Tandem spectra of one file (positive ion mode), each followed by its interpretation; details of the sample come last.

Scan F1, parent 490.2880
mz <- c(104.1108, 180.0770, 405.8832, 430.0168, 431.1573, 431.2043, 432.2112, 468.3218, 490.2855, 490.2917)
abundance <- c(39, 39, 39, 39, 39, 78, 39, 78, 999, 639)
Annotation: Tentative composition C22H46NNaO7P+. This scan alone may not settle the call. Observed at 120 s.

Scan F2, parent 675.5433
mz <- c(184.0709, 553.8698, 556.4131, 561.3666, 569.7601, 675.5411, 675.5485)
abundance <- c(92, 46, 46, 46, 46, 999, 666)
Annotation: Tentative composition C37H76N2O6P+. Observed at 435 s.

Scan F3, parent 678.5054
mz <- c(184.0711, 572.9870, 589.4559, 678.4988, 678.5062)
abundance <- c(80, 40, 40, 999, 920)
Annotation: Tentative composition C36H73NO8P+. Observed at 442 s.

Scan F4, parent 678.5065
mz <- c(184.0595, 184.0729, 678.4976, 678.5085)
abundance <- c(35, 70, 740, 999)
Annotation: Likely the lipid PC 28:0 (C36H72NO8P, [M+H]+). Observed at 448 s.
Peaks: 184.0595 C8H10NO4+ | 184.0729 C5H15NO4P+ | 678.5085 C36H73NO8P+ precursor

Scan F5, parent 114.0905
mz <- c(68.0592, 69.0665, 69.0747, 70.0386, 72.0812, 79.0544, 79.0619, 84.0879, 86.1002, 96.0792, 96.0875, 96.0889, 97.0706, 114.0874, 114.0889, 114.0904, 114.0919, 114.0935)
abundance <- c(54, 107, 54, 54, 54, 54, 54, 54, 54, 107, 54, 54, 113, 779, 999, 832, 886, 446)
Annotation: Tentative composition C6H12NO+. Observed at 642 s.

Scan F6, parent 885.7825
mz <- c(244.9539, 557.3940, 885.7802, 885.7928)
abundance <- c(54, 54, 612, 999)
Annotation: Ion formula C55H106NaO6+; adduct and structure open. Another ion of the same compound would help confirm this. Observed at 961 s.

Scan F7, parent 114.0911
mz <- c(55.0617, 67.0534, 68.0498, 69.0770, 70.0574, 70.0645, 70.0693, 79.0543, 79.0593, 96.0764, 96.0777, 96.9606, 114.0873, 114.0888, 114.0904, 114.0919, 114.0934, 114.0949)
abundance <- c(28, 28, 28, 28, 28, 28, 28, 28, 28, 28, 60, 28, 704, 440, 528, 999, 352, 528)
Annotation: C6H12NO+; most likely C6H11NO as [M+H]+. No structure assigned. Observed at 1077 s.

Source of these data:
Organism: Homo sapiens
Study design: Plasma lipidomics of women with cervical intraepithelial neoplasia grades 1 and 2/3, cervical cancer, and healthy controls. The study asks how plasma lipids change along progression from normal to precancer to cancer.
Preparation in this study: Plasma lipid extraction; UPLC (ACQUITY H-Class) coupled to TripleTOF 5600 mass spectrometer.
Sample: material: plasma
Dataset: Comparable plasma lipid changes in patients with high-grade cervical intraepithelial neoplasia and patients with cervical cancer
Keywords: Cervical cancer, Lipid metabolism
